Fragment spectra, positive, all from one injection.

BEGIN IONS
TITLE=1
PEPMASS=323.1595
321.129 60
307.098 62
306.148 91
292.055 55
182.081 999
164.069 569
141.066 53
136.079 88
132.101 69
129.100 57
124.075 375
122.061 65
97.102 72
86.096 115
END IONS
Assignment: Tentative composition C16H23N2O5+. A better scan would help confirm this. Retention 2.6 min.
Annotated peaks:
  182.081 C9H12NO3+
  164.069 C9H10NO2+
  141.066 C6H9N2O2+
  132.101 C6H14NO2+
  124.075 C7H10NO+
  122.061 C7H8NO+
  97.102 C7H13+
  86.096 C5H12N+

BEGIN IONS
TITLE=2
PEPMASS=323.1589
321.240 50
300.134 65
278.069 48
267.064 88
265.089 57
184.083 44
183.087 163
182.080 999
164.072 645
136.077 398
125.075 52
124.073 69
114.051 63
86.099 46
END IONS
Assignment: Tentative composition C16H23N2O5+. A better scan would help confirm this. Retention 2.6 min.

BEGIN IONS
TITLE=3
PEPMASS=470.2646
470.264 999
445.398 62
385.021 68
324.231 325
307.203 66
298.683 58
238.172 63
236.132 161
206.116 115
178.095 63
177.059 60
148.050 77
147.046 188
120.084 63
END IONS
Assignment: Tentative composition C26H36N3O5+. A better scan would help confirm this. Retention 2.7 min.

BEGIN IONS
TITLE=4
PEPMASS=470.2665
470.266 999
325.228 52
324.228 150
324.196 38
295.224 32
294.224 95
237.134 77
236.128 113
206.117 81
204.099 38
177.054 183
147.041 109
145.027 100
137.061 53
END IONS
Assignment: Likely formula C26H35N3O5 ([M+H]+, ion C26H36N3O5+). A better scan would help confirm this. Retention 2.7 min.
Annotated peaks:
  470.266 precursor
  324.228 C17H30N3O3+
  324.196 C21H26NO2+
  294.224 C21H28N+
  236.128 C13H18NO3+
  206.117 C12H16NO2+
  204.099 C7H14N3O4+
  177.054 C10H9O3+
  137.061 C8H9O2+

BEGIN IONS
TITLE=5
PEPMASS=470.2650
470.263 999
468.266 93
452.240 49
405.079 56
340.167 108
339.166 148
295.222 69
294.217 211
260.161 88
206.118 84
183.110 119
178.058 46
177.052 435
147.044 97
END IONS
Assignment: Likely formula C26H35N3O5 ([M+H]+, ion C26H36N3O5+). Retention 2.8 min.
Annotated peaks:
  470.263 precursor
  340.167 C19H22N3O3+
  294.217 C16H28N3O2+
  260.161 C11H22N3O4+
  206.118 C12H16NO2+
  147.044 C9H7O2+

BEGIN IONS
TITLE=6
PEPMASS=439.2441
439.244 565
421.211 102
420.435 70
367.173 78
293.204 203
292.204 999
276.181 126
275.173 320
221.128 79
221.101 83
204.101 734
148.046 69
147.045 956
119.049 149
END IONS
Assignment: Tentative composition C25H32N3O4+. What was isolated is the M+1 isotope of that ion. Retention 2.8 min.

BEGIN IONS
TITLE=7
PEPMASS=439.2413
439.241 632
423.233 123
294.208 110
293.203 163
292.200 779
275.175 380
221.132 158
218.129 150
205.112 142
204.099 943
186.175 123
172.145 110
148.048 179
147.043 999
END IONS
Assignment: [M+H]+ of C25H31N3O4; a weak lead is Dicoumaroyl Spermidine, O=C(C=Cc1ccc(O)cc1)NCCCCNCCCNC(=O)C=Cc1ccc(O)cc1 or something close to it. What was isolated is the M+1 isotope of that ion. Retention 2.8 min.

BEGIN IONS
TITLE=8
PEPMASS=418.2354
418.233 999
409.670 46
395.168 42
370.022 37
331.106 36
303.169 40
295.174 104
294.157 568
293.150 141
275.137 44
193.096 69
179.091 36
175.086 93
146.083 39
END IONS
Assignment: Tentative composition C23H28N7O+. Retention 3.0 min.
Annotated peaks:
  418.233 precursor
  293.150 C16H17N6+
  175.086 C10H11N2O+

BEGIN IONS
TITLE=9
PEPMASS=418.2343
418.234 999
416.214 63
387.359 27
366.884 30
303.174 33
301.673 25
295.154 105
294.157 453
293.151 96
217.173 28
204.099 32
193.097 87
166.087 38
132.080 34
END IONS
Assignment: Likely formula C23H27N7O ([M+H]+, ion C23H28N7O+). A better scan would help confirm this. Retention 3.0 min.
Ranked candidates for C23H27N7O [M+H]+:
  O=C1NCC2(CCCC2)n2c1cc1cnc(Nc3ccc(N4CCCCC4)cn3)nc12: 0.13
  [C-]#[N+]c1c(C2CCNCC2)cc(Nc2cc(C)[nH]n2)nc1NCCOc1ccccc1: 0.05
  not listed: 0.82
Annotated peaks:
  418.234 precursor
  295.154 C17H19N4O+
  293.151 C16H17N6+
  204.099 C8H10N7+
  132.080 C9H10N+

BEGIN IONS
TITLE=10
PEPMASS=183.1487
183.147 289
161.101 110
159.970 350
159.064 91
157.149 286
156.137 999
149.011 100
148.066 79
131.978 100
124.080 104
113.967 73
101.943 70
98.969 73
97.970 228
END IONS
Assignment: Composition C10H19N2O+; not identified further. A better scan would help confirm this. Retention 3.0 min.

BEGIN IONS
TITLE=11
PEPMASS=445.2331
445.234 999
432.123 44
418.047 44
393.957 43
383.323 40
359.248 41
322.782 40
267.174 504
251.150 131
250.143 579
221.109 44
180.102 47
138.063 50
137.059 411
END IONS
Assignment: Likely formula C24H32N2O6 ([M+H]+, ion C24H33N2O6+). Retention 3.1 min.
Ranked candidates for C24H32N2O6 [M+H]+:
  JBIR-94, COc1cc(CCC(=O)NCCCCNC(=O)CCc2ccc(O)c(OC)c2)ccc1O: 0.39
  not listed: 0.61
Annotated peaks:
  445.234 precursor
  267.174 C19H23O+
  251.150 C11H23O6+
  250.143 C14H20NO3+
  221.109 C15H13N2+
  180.102 C10H14NO2+
  137.059 C8H9O2+

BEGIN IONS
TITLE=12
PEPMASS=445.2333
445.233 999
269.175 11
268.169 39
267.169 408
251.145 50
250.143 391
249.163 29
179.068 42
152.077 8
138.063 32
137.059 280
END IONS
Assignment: Tentatively JBIR-94, COc1cc(CCC(=O)NCCCCNC(=O)CCc2ccc(O)c(OC)c2)ccc1O (C24H32N2O6, [M+H]+). Retention 3.1 min.
Ranked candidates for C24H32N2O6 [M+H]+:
  JBIR-94, COc1cc(CCC(=O)NCCCCNC(=O)CCc2ccc(O)c(OC)c2)ccc1O: 0.66
  not listed: 0.34
Annotated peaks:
  445.233 precursor
  268.169 C18H22NO+
  267.169 C14H23N2O3+
  250.143 C14H20NO3+
  249.163 C19H21+
  137.059 C8H9O2+

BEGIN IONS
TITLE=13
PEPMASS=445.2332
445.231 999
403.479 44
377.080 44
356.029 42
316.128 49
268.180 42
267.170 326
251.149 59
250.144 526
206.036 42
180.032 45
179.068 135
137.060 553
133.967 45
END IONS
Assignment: Likely formula C24H32N2O6 ([M+H]+, ion C24H33N2O6+). Retention 3.1 min.
Ranked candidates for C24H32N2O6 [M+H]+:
  JBIR-94, COc1cc(CCC(=O)NCCCCNC(=O)CCc2ccc(O)c(OC)c2)ccc1O: 0.39
  not listed: 0.61
Annotated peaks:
  445.231 precursor
  267.170 C14H23N2O3+
  250.144 C14H20NO3+
  137.060 C8H9O2+

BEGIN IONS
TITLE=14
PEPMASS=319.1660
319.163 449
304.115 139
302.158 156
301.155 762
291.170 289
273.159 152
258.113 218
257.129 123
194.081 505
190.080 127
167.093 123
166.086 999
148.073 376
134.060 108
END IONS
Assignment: Likely formula C17H22N2O4 ([M+H]+, ion C17H23N2O4+). Retention 3.2 min.
Annotated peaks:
  319.163 precursor
  301.155 C17H21N2O3+ (H2O lost)
  291.170 C16H23N2O3+ (CO lost)
  273.159 C16H21N2O2+ (CH2O2 lost)
  258.113 C15H16NO3+ (C2H7NO lost)
  257.129 C15H17N2O2+ (C2H6O2 lost)
  194.081 C10H12NO3+
  166.086 C9H12NO2+
  134.060 C8H8NO+

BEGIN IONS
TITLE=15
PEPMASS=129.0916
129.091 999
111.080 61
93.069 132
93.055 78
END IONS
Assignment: Likely formula C7H12O2 ([M+H]+, ion C7H13O2+). Retention 3.2 min.
Ranked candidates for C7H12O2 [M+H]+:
  2-methylidenecyclohexane-1,4-diol, C=C1CC(O)CCC1O: 0.06
  8-oxabicyclo[3.2.1]octan-6-ol, OC1CC2CCCC1O2: 0.03
  bicyclo[2.2.1]heptane-1,7-diol, OC1C2CCC1(O)CC2: 0.03
  not listed: 0.88
Annotated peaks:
  129.091 precursor
  111.080 C7H11O+ (H2O lost)
  93.069 C7H9+ (2 H2O lost)

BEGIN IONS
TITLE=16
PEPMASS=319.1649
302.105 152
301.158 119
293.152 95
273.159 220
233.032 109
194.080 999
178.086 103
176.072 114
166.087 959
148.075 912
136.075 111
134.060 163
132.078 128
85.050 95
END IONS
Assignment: Likely formula C17H22N2O4 ([M+H]+, ion C17H23N2O4+). Retention 3.3 min.
Ranked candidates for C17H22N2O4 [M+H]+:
  CCc1c(Cc2[nH]c(C(=O)O)c(C)c2CC)[nH]c(C(=O)O)c1C: 0.14
  not listed: 0.86
Annotated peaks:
  293.152 C15H21N2O4+ (C2H2 lost)
  273.159 C16H21N2O2+ (CH2O2 lost)
  194.080 C10H12NO3+
  178.086 C10H12NO2+
  176.072 C10H10NO2+
  166.087 C9H12NO2+
  148.075 C9H10NO+
  136.075 C8H10NO+
  134.060 C8H8NO+

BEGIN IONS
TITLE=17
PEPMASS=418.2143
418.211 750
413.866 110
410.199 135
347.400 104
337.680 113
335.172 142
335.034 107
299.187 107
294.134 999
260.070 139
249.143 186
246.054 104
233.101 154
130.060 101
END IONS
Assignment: Tentative composition C25H28N3O3+. A better scan would help confirm this. Retention 3.4 min.

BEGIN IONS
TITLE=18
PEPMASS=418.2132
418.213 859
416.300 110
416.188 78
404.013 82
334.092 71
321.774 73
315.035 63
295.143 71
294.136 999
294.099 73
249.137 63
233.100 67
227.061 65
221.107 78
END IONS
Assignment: Tentative composition C25H28N3O3+. A better scan would help confirm this. Retention 3.4 min.
Annotated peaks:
  418.213 precursor
  295.143 C18H19N2O2+
  221.107 C15H13N2+

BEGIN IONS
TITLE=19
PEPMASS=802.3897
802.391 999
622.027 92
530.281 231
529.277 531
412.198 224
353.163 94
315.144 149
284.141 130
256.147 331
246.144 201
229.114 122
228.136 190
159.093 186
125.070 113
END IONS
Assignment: Likely formula C40H51N9O9 ([M+H]+, ion C40H52N9O9+). Class: Carboxylic acids and derivatives. A better scan would help confirm this. Retention 3.5 min.
Annotated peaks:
  802.391 precursor
  159.093 C10H11N2+
  125.070 C6H9N2O+

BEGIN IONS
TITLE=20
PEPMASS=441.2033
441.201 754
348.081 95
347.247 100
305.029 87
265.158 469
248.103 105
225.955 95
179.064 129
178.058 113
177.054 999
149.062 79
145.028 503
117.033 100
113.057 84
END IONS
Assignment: Likely Diferuloyl putrescine, COc1cc(C=CC(=O)NCCCCNC(=O)C=Cc2ccc(O)c(OC)c2)ccc1O or a close isomer (C24H28N2O6, [M+H]+). Class: Cinnamic acids and derivatives. Retention 3.5 min.
Ranked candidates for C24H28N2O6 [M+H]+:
  Diferuloyl putrescine, COc1cc(C=CC(=O)NCCCCNC(=O)C=Cc2ccc(O)c(OC)c2)ccc1O: 0.45
  COc1ccc(C=CC(=O)NCCCCNC(=O)C=Cc2ccc(OC)c(O)c2)cc1O: 0.12
  COc1cc(C=CC(=O)N(CCCCN)C(=O)C=Cc2ccc(O)c(OC)c2)ccc1O: 0.05
  COc1cc(C=CC(=O)NCCCCNC(=O)C=Cc2cccc(O)c2OC)ccc1O: 0.04
  not listed: 0.34
Annotated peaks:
  441.201 precursor
  265.158 C19H21O+
  177.054 C10H9O3+
  145.028 C9H5O2+
  117.033 C8H5O+

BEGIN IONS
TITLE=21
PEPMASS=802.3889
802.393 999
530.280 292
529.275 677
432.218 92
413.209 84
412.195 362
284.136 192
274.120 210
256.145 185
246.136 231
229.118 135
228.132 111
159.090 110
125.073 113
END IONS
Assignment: Likely formula C40H51N9O9 ([M+H]+, ion C40H52N9O9+). A better scan would help confirm this. Retention 3.5 min.
Annotated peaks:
  802.393 precursor
  274.120 C14H16N3O3+
  256.145 C15H18N3O+
  246.136 C12H16N5O+
  229.118 C10H17N2O4+

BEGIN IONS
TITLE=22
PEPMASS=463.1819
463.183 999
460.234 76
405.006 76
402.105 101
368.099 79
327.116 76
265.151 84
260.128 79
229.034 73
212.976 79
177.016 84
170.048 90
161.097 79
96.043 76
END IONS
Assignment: Tentatively Diferuloyl putrescine, COc1cc(C=CC(=O)NCCCCNC(=O)C=Cc2ccc(O)c(OC)c2)ccc1O (C24H28N2O6, [M+Na]+). Class: Cinnamic acids and derivatives. A better scan would help confirm this. Retention 3.5 min.
Ranked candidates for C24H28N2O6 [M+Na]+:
  Diferuloyl putrescine, COc1cc(C=CC(=O)NCCCCNC(=O)C=Cc2ccc(O)c(OC)c2)ccc1O: 0.63
  COc1ccc(C=CC(=O)NCCCCNC(=O)C=Cc2ccc(OC)c(O)c2)cc1O: 0.06
  not listed: 0.31
Annotated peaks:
  463.183 precursor
  327.116 C21H15N2O2+
  265.151 C12H22N2NaO3+
  260.128 C15H18NO3+
  177.016 C7H6NaO4+
  161.097 C11H13O+

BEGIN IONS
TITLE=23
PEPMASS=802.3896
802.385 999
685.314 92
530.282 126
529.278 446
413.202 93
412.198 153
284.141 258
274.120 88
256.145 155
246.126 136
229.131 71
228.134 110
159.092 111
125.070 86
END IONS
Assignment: Likely formula C40H51N9O9 ([M+H]+, ion C40H52N9O9+). A better scan would help confirm this. Retention 3.5 min.
Annotated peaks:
  802.385 precursor
  256.145 C15H18N3O+
  228.134 C10H18N3O3+
  159.092 C10H11N2+

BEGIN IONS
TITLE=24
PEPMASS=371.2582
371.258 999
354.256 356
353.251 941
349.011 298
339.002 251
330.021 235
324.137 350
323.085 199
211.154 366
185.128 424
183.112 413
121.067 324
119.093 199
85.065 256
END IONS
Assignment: Composition C24H35O3+; not identified further. Much of the strong signal is not assigned to this ion. Retention 3.6 min.

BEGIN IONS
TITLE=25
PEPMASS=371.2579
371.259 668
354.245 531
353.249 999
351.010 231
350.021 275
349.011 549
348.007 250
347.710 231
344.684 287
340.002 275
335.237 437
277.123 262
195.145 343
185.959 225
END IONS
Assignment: Tentative composition C24H35O3+. Much of the strong signal is not assigned to this ion. Retention 3.9 min.

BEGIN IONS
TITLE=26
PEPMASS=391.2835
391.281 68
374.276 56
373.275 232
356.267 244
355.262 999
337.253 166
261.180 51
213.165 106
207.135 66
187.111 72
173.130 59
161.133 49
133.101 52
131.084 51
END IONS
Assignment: Likely cholic acid, CC(CCC(=O)O)C1CCC2C3C(O)CC4CC(O)CCC4(C)C3CC(O)C12C or a close isomer (C24H40O5, [M+H-H2O]+). Retention 4.0 min.
Ranked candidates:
  cholic acid, CC(CCC(=O)O)C1CCC2C3C(O)CC4CC(O)CCC4(C)C3CC(O)C12C as [M+H-H2O]+: 0.36
  CC(CCC(=O)O)C1CCC2C3CCC4CC(O)CCC4(C)C34OC4CC12C as [M+H]+: 0.04
  3beta-Hydroxy-11-oxo-5beta-cholan-24-oic Acid, CC(CCC(=O)O)C1CCC2C3CCC4CC(O)CCC4(C)C3C(=O)CC12C as [M+H]+: 0.04
  CC(CCC(=O)O)C1CCC2C3C(O)CC4CC(O)CCC4(C)C3C(O)CC12C as [M+H-H2O]+: 0.04
  3alpha,12alpha,15alpha-Trihydroxy-5beta-cholan-24-oic Acid, CC(CCC(=O)O)C1CC(O)C2C3CCC4CC(O)CCC4(C)C3CC(O)C12C as [M+H-H2O]+: 0.04
  not listed: 0.48
Annotated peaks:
  391.281 precursor
  373.275 C24H37O3+ (H2O lost)
  355.262 C24H35O2+ (2 H2O lost)
  337.253 C24H33O+ (3 H2O lost)
  213.165 C16H21+
  187.111 C13H15O+
  161.133 C12H17+
  133.101 C10H13+

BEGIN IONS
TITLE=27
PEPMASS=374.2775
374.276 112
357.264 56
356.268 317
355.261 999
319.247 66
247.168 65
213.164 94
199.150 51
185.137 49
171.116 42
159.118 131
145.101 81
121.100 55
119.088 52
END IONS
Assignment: Mass differences fit H2O to 356.268. Fragments with one fitting formula: 159.118 C12H15+, 145.101 C11H13+. Candidate ion formulas, none certain: C22H36N3O2+, score 0.23. Retention 4.0 min.

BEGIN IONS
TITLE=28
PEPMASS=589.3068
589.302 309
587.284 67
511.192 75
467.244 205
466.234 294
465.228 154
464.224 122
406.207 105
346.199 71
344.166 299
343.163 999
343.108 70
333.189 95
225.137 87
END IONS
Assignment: Likely formula C33H40N4O6 ([M+H]+, ion C33H41N4O6+). A better scan would help confirm this. Retention 4.0 min.
Ranked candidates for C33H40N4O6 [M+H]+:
  C=CC1=C(C)C(CC2=NC(=Cc3[nH]c(CC4NC(=O)C(C)=C4CC)c(C)c3CCC(=O)O)C(CCC(=O)O)=C2C)NC1=O: 0.35
  C=CC1=C(C)C(=O)NC1CC1=NC(=Cc2[nH]c(CC3NC(=O)C(CC)=C3C)c(C)c2CCC(=O)O)C(CCC(=O)O)=C1C: 0.04
  not listed: 0.61
Annotated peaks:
  589.302 precursor
  465.228 C28H33O6+
  464.224 C31H30NO3+
  343.108 C21H15N2O3+
  225.137 C15H17N2+

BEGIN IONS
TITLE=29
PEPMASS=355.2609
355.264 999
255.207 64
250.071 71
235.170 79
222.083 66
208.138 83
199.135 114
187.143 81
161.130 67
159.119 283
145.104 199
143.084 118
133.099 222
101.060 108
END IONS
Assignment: Tentative composition C24H35O2+. A better scan would help confirm this. Retention 4.2 min.

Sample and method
Organism: Homo sapiens
Instrument: impact
Preparation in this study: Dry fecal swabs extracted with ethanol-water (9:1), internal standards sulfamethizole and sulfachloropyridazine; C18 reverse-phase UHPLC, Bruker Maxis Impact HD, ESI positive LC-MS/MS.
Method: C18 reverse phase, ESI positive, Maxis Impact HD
Extract: ethanol-water (9:1)
Time: day 18
Clinical group: healthy
Material: feces
Title: Malawi Legume Study
Accession: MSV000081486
